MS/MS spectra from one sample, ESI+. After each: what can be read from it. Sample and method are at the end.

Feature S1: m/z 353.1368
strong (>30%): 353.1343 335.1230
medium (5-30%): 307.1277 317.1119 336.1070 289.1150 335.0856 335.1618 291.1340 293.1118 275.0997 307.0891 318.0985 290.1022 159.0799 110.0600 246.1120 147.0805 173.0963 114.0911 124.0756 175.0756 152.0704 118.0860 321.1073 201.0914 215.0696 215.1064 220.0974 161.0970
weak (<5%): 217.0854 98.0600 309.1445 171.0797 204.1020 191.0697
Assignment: Tentative composition C16H21N2O7+. Elutes at 2.0 min.
Peak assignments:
- 98.0600 C5H8NO+
- 110.0600 C6H8NO+
- 114.0911 C6H12NO+
- 118.0860 C5H12NO2+
- 124.0756 C7H10NO+
- 147.0805 C10H11O+
- 152.0704 C8H10NO2+
- 159.0799 C11H11O+
- 161.0970 C11H13O+
- 171.0797 C12H11O+
- 173.0963 C12H13O+
- 175.0756 C11H11O2+
- 191.0697 C11H11O3+
- 201.0914 C13H13O2+
- 204.1020 C12H14NO2+
- 215.0696 C13H11O3+
- 215.1064 C14H15O2+
- 217.0854 C13H13O3+
- 220.0974 C12H14NO3+
- 246.1120 C14H16NO3+
- 275.0997 C11H17NO7+•
- 289.1150 C12H19NO7+•
- 290.1022 C15H16NO5+ (loss of CH5NO2)
- 291.1340 C15H19N2O4+ (loss of CH2O3)
- 293.1118 C14H17N2O5+ (loss of C2H4O2)
- 307.1277 C15H19N2O5+ (loss of CH2O2)
- 309.1445 C15H21N2O5+ (loss of CO2)
- 317.1119 C16H17N2O5+ (loss of 2 H2O)
- 318.0985 C16H16NO6+ (loss of H2O + NH3)
- 321.1073 C15H17N2O6+ (loss of CH4O)
- 335.1230 C16H19N2O6+ (loss of H2O)
- 336.1070 C16H18NO7+ (loss of NH3)
- 353.1343 C16H21N2O7+ (precursor)

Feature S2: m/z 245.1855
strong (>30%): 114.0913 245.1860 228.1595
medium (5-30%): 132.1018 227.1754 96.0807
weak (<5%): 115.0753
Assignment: Likely N-(6-aminohexanoyl)-6-aminohexanoic acid, NCCCCCC(=O)NCCCCCC(=O)O (C12H24N2O3, [M+H]+). Elutes at 2.2 min.
Peak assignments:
- 96.0807 C6H10N+
- 114.0913 C6H12NO+ (*C(=O)CCCCCN)
- 115.0753 C6H11O2+ (*CCCCCC(=O)O)
- 132.1018 C6H14NO2+ (*NCCCCCC(=O)O)
- 227.1754 C12H23N2O2+ (loss of H2O)
- 228.1595 C12H22NO3+ (loss of NH3)
- 245.1860 C12H25N2O3+ (precursor)
Possible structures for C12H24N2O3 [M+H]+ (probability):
- N-(6-aminohexanoyl)-6-aminohexanoic acid, NCCCCCC(=O)NCCCCCC(=O)O (74%)
- none of these (26%)

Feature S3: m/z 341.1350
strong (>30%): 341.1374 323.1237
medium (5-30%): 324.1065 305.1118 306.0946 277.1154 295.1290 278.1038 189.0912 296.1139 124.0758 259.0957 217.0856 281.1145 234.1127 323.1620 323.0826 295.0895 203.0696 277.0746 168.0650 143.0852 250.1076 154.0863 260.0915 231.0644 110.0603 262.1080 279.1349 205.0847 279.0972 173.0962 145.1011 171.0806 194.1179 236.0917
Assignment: Precursor loses H2O to 323.1237, CH3NO to 296.1139, CH2O2 to 295.1290, C2H4O2 to 281.1145. Ranked ion formulas (unconfirmed): C15H21N2O7+ (score 0.72, explains 73%). If right, neutral C15H20N2O7, [M+H]+. Assuming C15H21N2O7+: main product ions: 324.1065 C15H18NO7+, 323.1237 C15H19N2O6+, 305.1118 C15H17N2O5+, 296.1139 C14H18NO6+, 295.1290 C14H19N2O5+, 281.1145 C13H17N2O5+, 279.1349 C14H19N2O4+, 279.0972 C13H15N2O5+, 262.1080 C14H16NO4+, 260.0915 C14H14NO4+, 250.1076 C13H16NO4+, 236.0917 C12H14NO4+, 234.1127 C13H16NO3+, 231.0644 C13H11O4+, 217.0856 C13H13O3+, 203.0696 C12H11O3+, 194.1179 C11H16NO2+, 189.0912 C12H13O2+, 173.0962 C12H13O+, 171.0806 C12H11O+, 168.0650 C8H10NO3+, 154.0863 C8H12NO2+, 145.1011 C11H13+, 143.0852 C11H11+, 124.0758 C7H10NO+, 110.0603 C6H8NO+. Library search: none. Elutes at 2.0 min.

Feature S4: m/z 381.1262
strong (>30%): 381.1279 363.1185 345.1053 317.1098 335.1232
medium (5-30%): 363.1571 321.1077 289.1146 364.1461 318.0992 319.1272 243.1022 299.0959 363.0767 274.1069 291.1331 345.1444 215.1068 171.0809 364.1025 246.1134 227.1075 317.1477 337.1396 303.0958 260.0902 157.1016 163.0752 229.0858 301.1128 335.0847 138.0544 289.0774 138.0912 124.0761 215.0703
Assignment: Precursor loses 2 H2O to 345.1053, CH2O2 + H2O to 317.1098. Low-mass fragments fit 157.1016 C12H13+, 124.0761 C7H10NO+. Ranked ion formulas (unconfirmed): C18H22FN2O4S+ (score 0.22, explains 78%). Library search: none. Elutes at 1.9 min.

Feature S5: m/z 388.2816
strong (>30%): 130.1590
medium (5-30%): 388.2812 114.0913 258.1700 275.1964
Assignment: C19H38N3O5+; most likely C19H37N3O5 as [M+H]+. No structure assigned. This scan alone may not settle the call. Elutes at 2.5 min.
Peak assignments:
- 114.0913 C6H12NO+
- 130.1590 C8H20N+
- 258.1700 C13H24NO4+
- 275.1964 C13H27N2O4+
- 388.2812 C19H38N3O5+ (precursor)

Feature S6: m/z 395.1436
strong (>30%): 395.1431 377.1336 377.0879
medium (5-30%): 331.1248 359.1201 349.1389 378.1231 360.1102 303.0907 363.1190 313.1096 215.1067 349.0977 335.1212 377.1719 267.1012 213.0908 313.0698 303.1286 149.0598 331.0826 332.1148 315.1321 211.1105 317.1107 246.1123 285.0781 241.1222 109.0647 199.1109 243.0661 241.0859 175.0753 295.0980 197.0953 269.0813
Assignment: Precursor loses H2O to 377.1336, CH2O2 to 349.1389, C2H4O2 to 335.1212. Low-mass fragments fit 109.0647 C7H9O+. Formula: undetermined. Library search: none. Elutes at 2.2 min.

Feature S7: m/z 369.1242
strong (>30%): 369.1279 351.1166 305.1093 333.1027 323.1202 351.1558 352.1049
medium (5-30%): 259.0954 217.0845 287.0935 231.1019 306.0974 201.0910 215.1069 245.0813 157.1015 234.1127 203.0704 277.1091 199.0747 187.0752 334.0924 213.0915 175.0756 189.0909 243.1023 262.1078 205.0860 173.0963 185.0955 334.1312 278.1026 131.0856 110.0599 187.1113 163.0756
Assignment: Precursor loses 2 H2O to 333.1027, CH2O2 + H2O to 305.1093. Low-mass fragments fit 157.1015 C12H13+, 131.0856 C10H11+, 110.0599 C6H8NO+. Formula: undetermined. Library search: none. Elutes at 2.2 min.

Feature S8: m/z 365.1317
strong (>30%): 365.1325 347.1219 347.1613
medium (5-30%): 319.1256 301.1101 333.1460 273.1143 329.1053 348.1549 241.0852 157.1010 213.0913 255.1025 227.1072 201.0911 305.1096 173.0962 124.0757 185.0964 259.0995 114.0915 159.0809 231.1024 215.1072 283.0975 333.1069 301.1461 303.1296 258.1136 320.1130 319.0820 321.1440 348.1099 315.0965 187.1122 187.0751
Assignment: Tentative composition C15H22N2NaO7+. Another ion of the same compound would help confirm this. Elutes at 2.5 min.
Peak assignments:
- 114.0915 C6H12NO+
- 124.0757 C7H10NO+
- 157.1010 C12H13+
- 159.0809 C11H11O+
- 173.0962 C12H13O+
- 185.0964 C13H13O+
- 187.0751 C12H11O2+
- 187.1122 C13H15O+
- 201.0911 C13H13O2+
- 213.0913 C14H13O2+
- 215.1072 C14H15O2+
- 231.1024 C14H15O3+
- 305.1096 C13H18N2NaO5+ (loss of C2H4O2)
- 319.1256 C14H20N2NaO5+ (loss of CH2O2)
- 333.1069 C14H18N2NaO6+ (loss of CH4O)
- 347.1219 C15H20N2NaO6+ (loss of H2O)
- 365.1325 C15H22N2NaO7+ (precursor)

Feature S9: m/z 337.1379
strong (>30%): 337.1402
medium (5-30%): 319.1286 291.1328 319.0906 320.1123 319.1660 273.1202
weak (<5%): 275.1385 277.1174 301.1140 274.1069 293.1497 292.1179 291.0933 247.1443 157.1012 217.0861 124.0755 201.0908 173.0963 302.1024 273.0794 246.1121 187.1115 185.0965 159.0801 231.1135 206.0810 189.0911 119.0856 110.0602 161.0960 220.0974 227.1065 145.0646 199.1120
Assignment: Tentative composition C16H21N2O6+. Elutes at 2.2 min.
Peak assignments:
- 110.0602 C6H8NO+
- 119.0856 C9H11+
- 124.0755 C7H10NO+
- 145.0646 C10H9O+
- 157.1012 C12H13+
- 159.0801 C11H11O+
- 161.0960 C11H13O+
- 173.0963 C12H13O+
- 185.0965 C13H13O+
- 187.1115 C13H15O+
- 189.0911 C12H13O2+
- 199.1120 C14H15O+
- 201.0908 C13H13O2+
- 206.0810 C11H12NO3+
- 217.0861 C13H13O3+
- 220.0974 C12H14NO3+
- 227.1065 C15H15O2+
- 231.1135 C13H15N2O2+
- 246.1121 C14H16NO3+ (loss of C2H5NO3)
- 247.1443 C14H19N2O2+ (loss of C2H2O4)
- 273.1202 C12H19NO6+•
- 274.1069 C15H16NO4+ (loss of CH5NO2)
- 275.1385 C15H19N2O3+ (loss of CH2O3)
- 277.1174 C14H17N2O4+ (loss of C2H4O2)
- 291.1328 C15H19N2O4+ (loss of CH2O2)
- 292.1179 C15H18NO5+ (loss of CH3NO)
- 293.1497 C15H21N2O4+ (loss of CO2)
- 302.1024 C16H16NO5+ (loss of H2O + NH3)
- 319.1286 C16H19N2O5+ (loss of H2O)
- 320.1123 C16H18NO6+ (loss of NH3)
- 337.1402 C16H21N2O6+ (precursor)

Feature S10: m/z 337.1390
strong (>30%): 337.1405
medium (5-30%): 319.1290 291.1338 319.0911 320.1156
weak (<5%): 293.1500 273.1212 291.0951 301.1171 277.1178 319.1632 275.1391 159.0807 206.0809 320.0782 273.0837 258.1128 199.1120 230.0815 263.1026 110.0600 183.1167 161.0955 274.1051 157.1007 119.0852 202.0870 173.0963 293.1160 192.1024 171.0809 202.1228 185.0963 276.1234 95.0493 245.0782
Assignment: Tentative composition C16H21N2O6+. Elutes at 2.0 min.
Peak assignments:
- 95.0493 C6H7O+
- 110.0600 C6H8NO+
- 119.0852 C9H11+
- 157.1007 C12H13+
- 159.0807 C11H11O+
- 161.0955 C11H13O+
- 171.0809 C12H11O+
- 173.0963 C12H13O+
- 183.1167 C14H15+
- 185.0963 C13H13O+
- 192.1024 C11H14NO2+
- 199.1120 C14H15O+
- 202.0870 C12H12NO2+
- 202.1228 C13H16NO+
- 206.0809 C11H12NO3+
- 230.0815 C13H12NO3+
- 258.1128 C15H16NO3+ (loss of CH5NO3)
- 263.1026 C13H15N2O4+ (loss of C3H6O2)
- 273.1212 C12H19NO6+•
- 275.1391 C15H19N2O3+ (loss of CH2O3)
- 276.1234 C15H18NO4+ (loss of CH3NO2)
- 277.1178 C14H17N2O4+ (loss of C2H4O2)
- 291.1338 C15H19N2O4+ (loss of CH2O2)
- 293.1500 C15H21N2O4+ (loss of CO2)
- 301.1171 C16H17N2O4+ (loss of 2 H2O)
- 319.1290 C16H19N2O5+ (loss of H2O)
- 337.1405 C16H21N2O6+ (precursor)

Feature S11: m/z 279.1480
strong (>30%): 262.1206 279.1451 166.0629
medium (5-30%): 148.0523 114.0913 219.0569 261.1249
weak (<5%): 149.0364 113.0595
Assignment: Precursor loses NH3 to 262.1206. Low-mass fragments fit 114.0913 C6H12NO+. Formula: undetermined. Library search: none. Elutes at 2.4 min.

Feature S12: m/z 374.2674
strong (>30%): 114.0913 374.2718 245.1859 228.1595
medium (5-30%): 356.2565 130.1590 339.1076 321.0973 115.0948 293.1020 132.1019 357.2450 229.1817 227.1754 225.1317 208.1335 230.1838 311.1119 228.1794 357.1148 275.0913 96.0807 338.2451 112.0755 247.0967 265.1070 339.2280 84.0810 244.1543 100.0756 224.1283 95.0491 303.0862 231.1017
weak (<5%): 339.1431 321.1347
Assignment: Precursor loses H2O to 356.2565. Low-mass fragments fit 132.1019 C6H14NO2+, 130.1590 C8H20N+, 114.0913 C6H12NO+, 100.0756 C5H10NO+, 96.0807 C6H10N+, 95.0491 C6H7O+, 84.0810 C5H10N+. Formula: undetermined. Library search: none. Elutes at 2.6 min.

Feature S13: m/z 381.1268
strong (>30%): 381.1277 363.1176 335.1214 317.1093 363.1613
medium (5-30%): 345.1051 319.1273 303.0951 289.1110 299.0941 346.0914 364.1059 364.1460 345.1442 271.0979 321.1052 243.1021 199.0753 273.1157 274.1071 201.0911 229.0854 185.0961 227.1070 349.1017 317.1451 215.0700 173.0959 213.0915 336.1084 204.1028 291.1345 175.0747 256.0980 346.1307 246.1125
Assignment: Precursor loses H2O to 363.1176, 2 H2O to 345.1051, CH2O2 to 335.1214, C2H4O2 to 321.1052. Ranked ion formulas (unconfirmed): C21H21N2O3S+ (score 0.80, explains 77%); C18H22FN2O4S+ (score 0.19, explains 77%). If right, neutral C21H20N2O3S, [M+H]+. Assuming C21H21N2O3S+: assigned ions: 363.1176 C21H19N2O2S+, 349.1017 C20H17N2O2S+, 346.0914 C21H16NO2S+, 345.1051 C21H17N2OS+, 335.1214 C20H19N2OS+, 321.1052 C19H17N2OS+, 319.1273 C20H19N2S+, 317.1093 C20H17N2S+, 303.0951 C19H15N2S+, 256.0980 C15H14NO3+, 246.1125 C14H16NO3+, 243.1021 C15H15O3+, 229.0854 C14H13O3+, 227.1070 C15H15O2+, 215.0700 C13H11O3+, 213.0915 C14H13O2+, 204.1028 C12H14NO2+, 201.0911 C13H13O2+, 199.0753 C13H11O2+, 185.0961 C13H13O+, 175.0747 C11H11O2+, 173.0959 C12H13O+. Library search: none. Elutes at 2.2 min.

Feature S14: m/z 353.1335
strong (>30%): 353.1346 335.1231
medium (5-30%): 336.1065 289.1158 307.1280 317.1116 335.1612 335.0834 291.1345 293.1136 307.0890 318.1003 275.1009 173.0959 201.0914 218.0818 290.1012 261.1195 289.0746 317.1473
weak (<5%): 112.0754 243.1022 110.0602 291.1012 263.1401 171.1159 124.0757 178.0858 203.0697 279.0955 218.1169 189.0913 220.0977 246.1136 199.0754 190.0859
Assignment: Tentative composition C16H21N2O7+. Elutes at 2.0 min.
Peak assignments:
- 110.0602 C6H8NO+
- 112.0754 C6H10NO+
- 124.0757 C7H10NO+
- 171.1159 C13H15+
- 173.0959 C12H13O+
- 178.0858 C10H12NO2+
- 189.0913 C12H13O2+
- 190.0859 C11H12NO2+
- 199.0754 C13H11O2+
- 201.0914 C13H13O2+
- 203.0697 C12H11O3+
- 218.0818 C12H12NO3+
- 218.1169 C13H16NO2+
- 220.0977 C12H14NO3+
- 243.1022 C15H15O3+
- 246.1136 C14H16NO3+
- 263.1401 C14H19N2O3+ (loss of C2H2O4)
- 275.1009 C11H17NO7+•
- 289.1158 C12H19NO7+•
- 290.1012 C15H16NO5+ (loss of CH5NO2)
- 291.1345 C15H19N2O4+ (loss of CH2O3)
- 293.1136 C14H17N2O5+ (loss of C2H4O2)
- 307.1280 C15H19N2O5+ (loss of CH2O2)
- 317.1116 C16H17N2O5+ (loss of 2 H2O)
- 335.1231 C16H19N2O6+ (loss of H2O)
- 336.1065 C16H18NO7+ (loss of NH3)
- 353.1346 C16H21N2O7+ (precursor)

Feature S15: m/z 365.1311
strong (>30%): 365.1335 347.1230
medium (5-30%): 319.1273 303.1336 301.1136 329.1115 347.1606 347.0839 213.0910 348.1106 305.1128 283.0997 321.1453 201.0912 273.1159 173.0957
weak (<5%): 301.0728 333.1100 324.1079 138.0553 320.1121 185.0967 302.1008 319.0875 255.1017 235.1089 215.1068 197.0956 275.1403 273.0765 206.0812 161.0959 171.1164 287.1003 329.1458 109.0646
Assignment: Tentative composition C15H22N2NaO7+. Another ion of the same compound would help confirm this. Elutes at 2.2 min.
Peak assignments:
- 109.0646 C7H9O+
- 138.0553 C7H8NO2+
- 161.0959 C11H13O+
- 171.1164 C13H15+
- 173.0957 C12H13O+
- 185.0967 C13H13O+
- 197.0956 C14H13O+
- 201.0912 C13H13O2+
- 206.0812 C11H12NO3+
- 213.0910 C14H13O2+
- 215.1068 C14H15O2+
- 235.1089 C12H15N2O3+
- 273.0765 C15H13O5+ (loss of H9N2NaO2)
- 287.1003 C13H16N2NaO4+ (loss of C2H6O3)
- 302.1008 C14H17NNaO5+ (loss of CH5NO2)
- 305.1128 C15H17N2O5+ (loss of H5NaO2)
- 319.1273 C14H20N2NaO5+ (loss of CH2O2)
- 320.1121 C14H19NNaO6+ (loss of CH3NO)
- 324.1079 C15H18NO7+ (loss of H4NNa)
- 347.1230 C15H20N2NaO6+ (loss of H2O)
- 365.1335 C15H22N2NaO7+ (precursor)

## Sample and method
Source given for the study: environmental samples
MS platform: Q Exactive
Study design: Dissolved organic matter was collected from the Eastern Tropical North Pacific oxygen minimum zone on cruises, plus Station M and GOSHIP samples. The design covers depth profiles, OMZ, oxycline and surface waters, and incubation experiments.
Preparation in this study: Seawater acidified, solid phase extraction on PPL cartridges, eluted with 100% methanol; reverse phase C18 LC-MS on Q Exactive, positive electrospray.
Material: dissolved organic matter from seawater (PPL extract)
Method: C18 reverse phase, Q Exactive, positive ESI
Extract: solid phase extraction (PPL), methanol
Title: Lab ETNP 2017 and 2018
Tags: DOM, marine metabolomes
Accession: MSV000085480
